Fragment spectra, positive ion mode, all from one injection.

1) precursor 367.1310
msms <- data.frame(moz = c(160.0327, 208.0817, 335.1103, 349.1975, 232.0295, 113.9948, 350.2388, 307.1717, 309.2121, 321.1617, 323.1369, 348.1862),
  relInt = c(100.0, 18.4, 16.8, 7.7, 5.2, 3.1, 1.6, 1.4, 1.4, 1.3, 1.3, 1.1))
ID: The ion is C17H23N2O5S+. This scan alone may not settle the call. It comes off at 226 s.

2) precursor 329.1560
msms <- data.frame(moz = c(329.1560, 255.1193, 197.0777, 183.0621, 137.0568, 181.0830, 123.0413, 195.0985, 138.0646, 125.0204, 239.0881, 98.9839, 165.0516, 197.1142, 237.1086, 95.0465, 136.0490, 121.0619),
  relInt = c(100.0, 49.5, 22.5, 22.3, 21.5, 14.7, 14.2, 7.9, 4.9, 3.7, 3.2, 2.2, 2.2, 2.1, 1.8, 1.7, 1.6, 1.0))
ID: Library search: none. Formula candidates: C14H26NaO7+ 0.19. It comes off at 234 s.

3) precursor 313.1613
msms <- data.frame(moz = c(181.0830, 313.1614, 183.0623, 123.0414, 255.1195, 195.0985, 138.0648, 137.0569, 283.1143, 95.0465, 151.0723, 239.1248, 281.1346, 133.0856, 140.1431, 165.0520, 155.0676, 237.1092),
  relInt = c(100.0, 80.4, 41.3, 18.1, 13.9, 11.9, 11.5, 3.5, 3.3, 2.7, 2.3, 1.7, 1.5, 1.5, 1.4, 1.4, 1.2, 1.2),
  ion = c("C8H14NaO3+", "C14H26NaO6+ (precursor)", "C7H12NaO4+", "C5H8NaO2+", "C11H20NaO5+ loss of C3H6O", "C9H16NaO3+", NA, NA, NA, NA, NA, NA, NA, NA, NA, NA, NA, NA))
ID: C14H26NaO6+; most likely C14H26O6 as [M+Na]+. No structure assigned. It comes off at 236 s.

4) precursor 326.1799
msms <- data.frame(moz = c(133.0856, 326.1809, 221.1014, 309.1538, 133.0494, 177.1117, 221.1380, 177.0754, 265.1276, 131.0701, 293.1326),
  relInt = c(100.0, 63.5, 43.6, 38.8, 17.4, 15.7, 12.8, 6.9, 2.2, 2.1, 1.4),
  ion = c("C6H13O3+", "C13H28NO8+ (precursor)", "C9H17O6+", "C13H25O8+ loss of NH3", "C5H9O4+", "C8H17O4+", "C10H21O5+", "C7H13O5+", NA, NA, NA))
ID: Tentatively 1,3,6,9,12,15,18-heptaoxacycloicosan-2-one, O=C1OCCOCCOCCOCCOCCOCCO1 (C13H24O8, [M+NH4]+). It comes off at 237 s.
Structure candidates for C13H24O8 [M+NH4]+, most likely first: 1,3,6,9,12,15,18-heptaoxacycloicosan-2-one, O=C1OCCOCCOCCOCCOCCOCCO1, p=0.70; 1,4,7,10,13,16-hexaoxacyclooctadecane-2-carboxylic acid, O=C(O)C1COCCOCCOCCOCCOCCO1, p=0.05; something else, p=0.25

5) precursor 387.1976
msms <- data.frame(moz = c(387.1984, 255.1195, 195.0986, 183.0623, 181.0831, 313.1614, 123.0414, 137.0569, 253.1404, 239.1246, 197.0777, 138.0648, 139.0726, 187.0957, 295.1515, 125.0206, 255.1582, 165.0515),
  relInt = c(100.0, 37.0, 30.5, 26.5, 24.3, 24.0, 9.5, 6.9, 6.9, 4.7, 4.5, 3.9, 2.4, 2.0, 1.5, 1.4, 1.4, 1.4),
  ion = c("C17H32NaO8+ (precursor)", "C11H20NaO5+", "C9H16NaO3+", "C7H12NaO4+", "C8H14NaO3+", "C14H26NaO6+ loss of C3H6O2", "C5H8NaO2+", "C6H10NaO2+", "C12H22NaO4+", "C11H20NaO4+", "C8H14NaO4+", NA, "C6H12NaO2+", "C9H15O4+", "C14H24NaO5+ loss of C3H8O3", NA, NA, NA))
ID: C17H32NaO8+; most likely C17H32O8 as [M+Na]+. No structure assigned. It comes off at 239 s.

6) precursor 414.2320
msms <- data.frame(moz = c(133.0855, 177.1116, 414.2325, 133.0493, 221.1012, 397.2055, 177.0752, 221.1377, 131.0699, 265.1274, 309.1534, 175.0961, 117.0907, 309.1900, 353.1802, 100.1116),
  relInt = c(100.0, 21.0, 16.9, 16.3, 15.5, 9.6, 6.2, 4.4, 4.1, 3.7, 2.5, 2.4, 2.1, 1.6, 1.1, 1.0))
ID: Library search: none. Formula candidates: C17H36NO10+ 0.90. Top candidate: [M+NH4]+ of C17H32O10. Under C17H36NO10+: main product ions: 397.2055 C17H33O10+, 221.1377 C10H21O5+, 221.1012 C9H17O6+, 177.1116 C8H17O4+, 177.0752 C7H13O5+, 133.0855 C6H13O3+, 133.0493 C5H9O4+, 131.0699 C6H11O3+. It comes off at 248 s.

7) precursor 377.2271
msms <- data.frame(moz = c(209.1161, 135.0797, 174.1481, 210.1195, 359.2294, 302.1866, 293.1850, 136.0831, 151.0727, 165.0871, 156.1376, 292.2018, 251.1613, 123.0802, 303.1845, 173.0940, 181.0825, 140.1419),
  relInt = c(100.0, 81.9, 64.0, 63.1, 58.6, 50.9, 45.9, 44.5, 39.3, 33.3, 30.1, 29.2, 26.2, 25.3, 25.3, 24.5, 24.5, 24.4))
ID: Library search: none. No formula scored well. Neutral losses: C8H13NO5 to 174.1481. Fragments with one fitting formula: 123.0802 C8H11O+. It comes off at 249 s.

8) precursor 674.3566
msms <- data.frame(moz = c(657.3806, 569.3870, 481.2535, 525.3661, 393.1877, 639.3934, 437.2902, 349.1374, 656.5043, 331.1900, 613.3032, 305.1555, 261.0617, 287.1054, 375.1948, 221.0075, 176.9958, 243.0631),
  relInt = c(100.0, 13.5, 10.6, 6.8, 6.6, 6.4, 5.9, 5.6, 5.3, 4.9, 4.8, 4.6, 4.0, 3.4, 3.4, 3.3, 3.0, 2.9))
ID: The ion is C29H56NO16+. This scan alone may not settle the call. Much of the strong signal is not assigned to this ion. It comes off at 254 s.

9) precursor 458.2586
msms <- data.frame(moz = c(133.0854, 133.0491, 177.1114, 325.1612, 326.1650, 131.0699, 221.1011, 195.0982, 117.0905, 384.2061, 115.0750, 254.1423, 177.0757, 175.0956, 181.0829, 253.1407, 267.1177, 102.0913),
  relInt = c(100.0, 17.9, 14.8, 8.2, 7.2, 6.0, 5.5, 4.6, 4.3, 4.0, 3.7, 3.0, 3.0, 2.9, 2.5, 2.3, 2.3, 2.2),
  ion = c("C6H13O3+", "C5H9O4+", "C8H17O4+", NA, NA, "C6H11O3+", "C9H17O6+", NA, "C6H13O2+", NA, NA, NA, NA, NA, NA, NA, NA, NA))
ID: Ion formula probably C19H40NO11+. It comes off at 257 s.

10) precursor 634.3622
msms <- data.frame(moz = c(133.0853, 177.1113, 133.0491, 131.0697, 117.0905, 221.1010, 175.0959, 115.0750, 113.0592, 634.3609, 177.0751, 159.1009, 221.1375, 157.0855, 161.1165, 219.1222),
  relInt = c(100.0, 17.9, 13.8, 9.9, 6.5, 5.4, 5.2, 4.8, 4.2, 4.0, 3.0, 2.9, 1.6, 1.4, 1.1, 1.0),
  ion = c("C6H13O3+", "C8H17O4+", "C5H9O4+", "C6H11O3+", "C6H13O2+", "C9H17O6+", "C8H15O4+", "C6H11O2+", "C6H9O2+", "C27H56NO15+ (precursor)", NA, NA, NA, NA, NA, NA))
ID: C27H56NO15+; most likely C27H52O15 as [M+NH4]+. No structure assigned. It comes off at 263 s.
Structure candidates for C27H52O15 [M+NH4]+, most likely first: C=COCCOCCOCCOCCOCCOCCOCCOCCOCCOCCOCCOCCOC(=O)O (in silico), p=0.09; CC(=O)OCCOCCOCCOCCOCCOCCOCCOCCOCCOCCOCCOCCC(=O)O, p=0.03; C=COC(=O)OCCOCCOCCOCCOCCOCCOCCOCCOCCOCCOCCOCCO (in silico), p=0.03; something else, p=0.85

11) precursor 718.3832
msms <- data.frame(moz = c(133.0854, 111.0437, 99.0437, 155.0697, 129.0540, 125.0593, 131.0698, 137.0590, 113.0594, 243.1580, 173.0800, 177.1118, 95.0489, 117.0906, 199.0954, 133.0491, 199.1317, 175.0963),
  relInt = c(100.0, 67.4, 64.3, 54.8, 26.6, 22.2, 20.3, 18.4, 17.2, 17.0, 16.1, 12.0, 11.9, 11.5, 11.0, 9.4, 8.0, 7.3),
  ion = c("C6H13O3+", "C6H7O2+", "C5H7O2+", "C8H11O3+", "C6H9O3+", "C7H9O2+", "C6H11O3+", "C8H9O2+", "C6H9O2+", "C13H23O4+", "C8H13O4+", "C8H17O4+", "C6H7O+", "C6H13O2+", "C10H15O4+", "C5H9O4+", "C11H19O3+", "C8H15O4+"))
ID: C31H60NO17+; most likely C31H56O17 as [M+NH4]+. No structure assigned. It comes off at 264 s.

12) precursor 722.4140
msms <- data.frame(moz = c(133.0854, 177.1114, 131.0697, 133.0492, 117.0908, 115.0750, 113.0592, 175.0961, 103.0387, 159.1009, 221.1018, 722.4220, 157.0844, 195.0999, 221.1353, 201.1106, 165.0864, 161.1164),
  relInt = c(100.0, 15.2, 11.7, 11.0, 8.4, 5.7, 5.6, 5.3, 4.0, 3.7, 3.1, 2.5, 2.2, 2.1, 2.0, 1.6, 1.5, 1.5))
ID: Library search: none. No formula scored well. Fragments with one fitting formula: 133.0854 C6H13O3+, 131.0697 C6H11O3+, 117.0908 C6H13O2+, 115.0750 C6H11O2+, 113.0592 C6H9O2+. Commonly read as 133.0854 (polyethylene glycol unit), though other structures fit. It comes off at 271 s.

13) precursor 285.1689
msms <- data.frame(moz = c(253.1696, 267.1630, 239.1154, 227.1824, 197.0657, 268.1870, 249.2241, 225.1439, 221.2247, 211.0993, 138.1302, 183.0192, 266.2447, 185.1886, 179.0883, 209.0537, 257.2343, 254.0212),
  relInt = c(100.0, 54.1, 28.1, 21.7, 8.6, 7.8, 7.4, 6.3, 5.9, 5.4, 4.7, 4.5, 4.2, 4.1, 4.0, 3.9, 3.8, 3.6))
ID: Ion formula probably C15H25O5+. Much of the strong signal is not assigned to this ion. It comes off at 274 s.

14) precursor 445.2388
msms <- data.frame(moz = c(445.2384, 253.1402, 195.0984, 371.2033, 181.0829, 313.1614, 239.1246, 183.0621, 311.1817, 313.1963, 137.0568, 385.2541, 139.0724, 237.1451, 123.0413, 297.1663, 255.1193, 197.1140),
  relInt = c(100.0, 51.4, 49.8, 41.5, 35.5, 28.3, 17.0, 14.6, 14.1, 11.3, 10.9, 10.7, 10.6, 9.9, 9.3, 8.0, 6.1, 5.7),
  ion = c("C20H38NaO9+ (precursor)", "C12H22NaO4+", "C9H16NaO3+", "C17H32NaO7+ loss of C3H6O2", "C8H14NaO3+", "C14H26NaO6+", "C11H20NaO4+", "C7H12NaO4+", "C15H28NaO5+", NA, "C6H10NaO2+", NA, "C6H12NaO2+", "C12H22NaO3+", "C5H8NaO2+", "C14H26NaO5+", "C11H20NaO5+", "C9H18NaO3+"))
ID: Ion formula probably C20H38NaO9+. It comes off at 276 s.

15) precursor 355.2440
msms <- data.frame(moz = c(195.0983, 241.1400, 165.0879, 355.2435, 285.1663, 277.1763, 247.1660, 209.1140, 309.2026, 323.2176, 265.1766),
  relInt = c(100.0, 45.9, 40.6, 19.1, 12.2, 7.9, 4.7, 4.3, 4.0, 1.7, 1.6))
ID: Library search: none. Formula candidates: C18H36NaO5+ 0.21. It comes off at 278 s.

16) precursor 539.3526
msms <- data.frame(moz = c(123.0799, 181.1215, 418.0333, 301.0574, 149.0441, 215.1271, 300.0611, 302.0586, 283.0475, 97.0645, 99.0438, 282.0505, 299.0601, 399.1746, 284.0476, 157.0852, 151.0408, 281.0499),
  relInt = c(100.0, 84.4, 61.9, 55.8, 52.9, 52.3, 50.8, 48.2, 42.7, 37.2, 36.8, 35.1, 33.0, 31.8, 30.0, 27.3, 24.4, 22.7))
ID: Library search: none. No formula scored well. Fragments with one fitting formula: 123.0799 C8H11O+, 99.0438 C5H7O2+, 97.0645 C6H9O+. It comes off at 279 s.

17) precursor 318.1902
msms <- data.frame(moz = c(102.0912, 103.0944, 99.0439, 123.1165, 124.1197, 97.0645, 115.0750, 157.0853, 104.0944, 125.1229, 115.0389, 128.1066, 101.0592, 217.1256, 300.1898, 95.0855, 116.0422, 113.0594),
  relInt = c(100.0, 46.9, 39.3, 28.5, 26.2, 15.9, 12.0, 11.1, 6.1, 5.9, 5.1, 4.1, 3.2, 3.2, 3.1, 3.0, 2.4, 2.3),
  ion = c(NA, NA, "C5H7O2+", "C9H15+", NA, "C6H9O+", "C6H11O2+", "C8H13O3+", NA, NA, "C5H7O3+", NA, NA, NA, NA, NA, NA, NA))
ID: Ion formula probably C15H28NO6+. It comes off at 280 s.

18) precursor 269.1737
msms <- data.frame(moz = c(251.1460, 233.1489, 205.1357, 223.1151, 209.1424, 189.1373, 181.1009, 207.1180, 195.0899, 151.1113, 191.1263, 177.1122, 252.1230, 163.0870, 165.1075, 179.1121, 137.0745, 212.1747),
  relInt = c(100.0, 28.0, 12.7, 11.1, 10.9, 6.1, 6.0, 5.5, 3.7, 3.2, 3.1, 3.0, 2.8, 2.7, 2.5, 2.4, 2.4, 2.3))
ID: The ion is C15H25O4+. This scan alone may not settle the call. Much of the strong signal is not assigned to this ion. It comes off at 284 s.

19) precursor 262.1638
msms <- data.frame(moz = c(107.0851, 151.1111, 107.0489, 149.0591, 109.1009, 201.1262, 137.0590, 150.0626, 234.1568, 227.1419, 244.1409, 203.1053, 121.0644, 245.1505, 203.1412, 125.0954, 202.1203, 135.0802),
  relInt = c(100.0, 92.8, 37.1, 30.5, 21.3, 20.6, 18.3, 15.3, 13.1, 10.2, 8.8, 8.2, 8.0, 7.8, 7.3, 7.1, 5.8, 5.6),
  ion = c("C8H11+", "C10H15O+", "C7H7O+", "C9H9O2+", "C8H13+", NA, "C8H9O2+", NA, NA, NA, NA, NA, "C8H9O+", NA, NA, "C8H13O+", NA, "C9H11O+"))
ID: Ion formula probably C12H24NO5+. It comes off at 285 s.

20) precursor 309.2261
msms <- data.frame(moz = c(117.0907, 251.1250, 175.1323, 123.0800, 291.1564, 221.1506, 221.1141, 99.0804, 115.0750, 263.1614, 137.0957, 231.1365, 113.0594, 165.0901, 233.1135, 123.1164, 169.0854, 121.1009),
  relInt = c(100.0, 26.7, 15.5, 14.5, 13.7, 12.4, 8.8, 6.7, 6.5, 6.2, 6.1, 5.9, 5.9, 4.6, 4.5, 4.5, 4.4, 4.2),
  ion = c("C6H13O2+", NA, "C9H19O3+", "C8H11O+", NA, NA, NA, "C6H11O+", "C6H11O2+", NA, "C9H13O+", NA, "C6H9O2+", "C10H13O2+", NA, "C9H15+", "C9H13O3+", "C9H13+"))
ID: Tentatively PPG (5), CC(O)COC(C)COC(C)COC(C)COC(C)CO or a related isomer (C15H32O6, [M+H]+). It comes off at 286 s.
Structure candidates for C15H32O6 [M+H]+, most likely first: PPG (5), CC(O)COC(C)COC(C)COC(C)COC(C)CO, p=0.24; 1,2,3-Tris((1-ethoxy)ethoxy)propane, CCOC(C)OCC(COC(C)OCC)OC(C)OCC, p=0.08; something else, p=0.68

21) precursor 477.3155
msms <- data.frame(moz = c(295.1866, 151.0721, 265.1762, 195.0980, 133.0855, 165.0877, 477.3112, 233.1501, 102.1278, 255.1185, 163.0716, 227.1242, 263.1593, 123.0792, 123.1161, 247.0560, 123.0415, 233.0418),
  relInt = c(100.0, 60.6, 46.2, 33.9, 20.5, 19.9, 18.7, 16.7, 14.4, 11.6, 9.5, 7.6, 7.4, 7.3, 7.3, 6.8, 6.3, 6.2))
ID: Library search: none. No formula scored well. Fragments with one fitting formula: 133.0855 C6H13O3+, 123.1161 C9H15+, 102.1278 C6H16N+. Commonly read as 133.0855 (polyethylene glycol unit), though other structures fit. It comes off at 287 s.

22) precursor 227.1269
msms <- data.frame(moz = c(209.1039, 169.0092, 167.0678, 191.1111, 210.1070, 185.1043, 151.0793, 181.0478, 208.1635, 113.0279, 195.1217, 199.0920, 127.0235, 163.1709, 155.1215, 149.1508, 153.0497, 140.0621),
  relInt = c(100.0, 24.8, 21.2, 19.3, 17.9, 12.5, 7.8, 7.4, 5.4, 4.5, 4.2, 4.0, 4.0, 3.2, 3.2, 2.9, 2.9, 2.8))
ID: The ion is C12H19O4+. This scan alone may not settle the call. Much of the strong signal is not assigned to this ion. It comes off at 289 s.

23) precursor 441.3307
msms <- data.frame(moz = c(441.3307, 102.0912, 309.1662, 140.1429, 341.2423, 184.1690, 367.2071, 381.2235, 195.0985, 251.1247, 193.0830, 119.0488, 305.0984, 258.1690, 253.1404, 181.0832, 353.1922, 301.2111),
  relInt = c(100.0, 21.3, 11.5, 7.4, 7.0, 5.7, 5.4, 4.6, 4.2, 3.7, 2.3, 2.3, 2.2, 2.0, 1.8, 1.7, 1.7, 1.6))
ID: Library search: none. No formula scored well. Fragments with one fitting formula: 140.1429 C9H18N+, 102.0912 C5H12NO+. It comes off at 296 s.

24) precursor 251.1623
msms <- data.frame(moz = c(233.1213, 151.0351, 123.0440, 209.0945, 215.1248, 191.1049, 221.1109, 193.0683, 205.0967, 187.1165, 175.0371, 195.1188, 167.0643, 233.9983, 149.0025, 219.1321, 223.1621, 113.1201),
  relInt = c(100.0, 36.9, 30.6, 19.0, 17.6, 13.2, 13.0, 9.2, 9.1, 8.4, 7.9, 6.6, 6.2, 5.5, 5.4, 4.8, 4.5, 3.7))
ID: Ion formula probably C15H23O3+. This scan alone may not settle the call. Much of the strong signal is not assigned to this ion. It comes off at 304 s.

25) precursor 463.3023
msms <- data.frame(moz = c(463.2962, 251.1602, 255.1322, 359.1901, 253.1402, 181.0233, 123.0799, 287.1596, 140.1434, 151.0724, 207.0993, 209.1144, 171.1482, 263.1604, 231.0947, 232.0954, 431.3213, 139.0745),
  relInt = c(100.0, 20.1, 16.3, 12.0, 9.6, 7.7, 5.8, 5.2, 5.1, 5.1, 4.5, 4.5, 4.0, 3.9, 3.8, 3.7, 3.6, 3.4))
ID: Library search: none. No formula scored well. Fragments with one fitting formula: 140.1434 C9H18N+, 123.0799 C8H11O+. It comes off at 308 s.

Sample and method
Sample origin: Homo sapiens
Acquired on: LTQ Orbitrap Velos
Run details: method: lipidomics LC-MS/MS, HSST3 column, positive mode; material: primary lung fibroblasts; treatment: icMERS-CoV infection; time: 0 h
Dataset: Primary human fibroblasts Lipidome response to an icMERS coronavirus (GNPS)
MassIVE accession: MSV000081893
